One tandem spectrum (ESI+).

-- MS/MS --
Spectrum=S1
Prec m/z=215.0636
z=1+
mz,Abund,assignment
70.0654,46,C4H8N+
72.0810,999,C4H10N+
76.0758,47,C3H10NO+
102.0913,80,C5H12NO+
113.0206,21,
114.0660,36,
139.0583,34,
140.0705,116,
215.0637,863,C6H12N2NaO5+ (precursor)
Result: Ion formula probably C6H12N2NaO5+. This ion alone may not settle the call. Observed at 19 s.

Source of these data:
Source: Homo sapiens
Acquired on: Q Exactive
Preparation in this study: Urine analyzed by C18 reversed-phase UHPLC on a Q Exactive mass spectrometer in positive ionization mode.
Method: C18 RP-UHPLC positive mode, Q Exactive
Material: urine
Clinical group: healthy
Data set: SEED Grants - - Urine
Repository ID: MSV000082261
